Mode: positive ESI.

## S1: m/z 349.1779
349.1785/0.563 C18H30KO4+ precursor
308.1267/0.392
183.1747/0.564 C12H23O+
151.1125/0.399 C10H15O+
151.0968/0.755 C6H15O4+
133.1015/1.000 C10H13+
133.0862/0.502
125.0962/0.467 C8H13O+
121.1017/0.428 C9H13+
119.0860/0.364 C9H11+
113.0596/0.465 C6H9O2+
97.1014/0.410 C7H13+
95.0856/0.877 C7H11+
93.0700/0.413 C7H9+
91.8910/0.423
90.9767/0.536
89.0597/0.928
85.0649/0.376 C5H9O+
81.0700/0.364 C6H9+
71.0858/0.473 C5H11+
69.0702/0.726 C5H9+
57.0704/0.386 C4H9+
What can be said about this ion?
C18H30KO4+; most likely C18H30O4 as [M+K]+. No structure assigned. Another ion of the same compound would help confirm this. Observed at 4.6 min.

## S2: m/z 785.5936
539.2518/0.040
526.6619/0.042
358.2828/0.271
357.2792/1.000 C24H37O2+
340.2719/0.062
339.2685/0.184 C24H35O+
321.2579/0.105 C24H33+
275.2015/0.044 C18H27O2+
221.1537/0.045 C14H21O2+
215.1793/0.084 C16H23+
189.1643/0.053 C14H21+
181.1224/0.042 C11H17O2+
161.1320/0.041 C12H17+
149.1329/0.058 C11H17+
135.1171/0.087 C10H15+
133.1015/0.045 C10H13+
121.1014/0.064 C9H13+
107.0858/0.049 C8H11+
95.0857/0.048 C7H11+
91.8919/0.051
89.0599/0.068
81.0701/0.078 C6H9+
Which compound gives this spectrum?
Ion formula C48H81O8+; adduct and structure open. This scan alone may not settle the call. Observed at 5.0 min.

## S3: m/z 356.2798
339.2896/0.036
317.2088/0.064
296.2947/0.036
228.1310/0.132
227.1279/1.000 C12H19O4+ (piece *c1ccc(OCCOCCOCCO)cc1)
220.9346/0.089
209.1175/0.035
166.0947/0.044
165.0912/0.401 C10H13O2+
147.0807/0.043 C10H11O+
139.0759/0.056 C8H11O2+
135.1170/0.052 C10H15+
133.0862/0.170
122.0684/0.067
121.1014/0.053 C9H13+
121.0650/0.648 C8H9O+
109.1014/0.038
95.0856/0.047 C7H11+
93.0701/0.089 C7H9+
90.9767/0.177
89.0598/0.298
57.0704/0.516 C4H9+ (piece *C(C)(C)C)
Best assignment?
Likely CC(C)(C)CC(C)(C)c1ccc(OCCOCCOCCO)cc1 (C20H34O4, [M+NH4]+). Observed at 5.6 min.
Ranked candidates for C20H34O4 [M+NH4]+: CC(C)(C)CC(C)(C)c1ccc(OCCOCCOCCO)cc1: 70%; not listed: 30%

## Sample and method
Organism: Homo sapiens
Mass spectrometer: Q Exactive
Study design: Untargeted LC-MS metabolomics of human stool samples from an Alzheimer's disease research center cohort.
Sample: material: stool
Title: U19 Stanford ADRC Samples
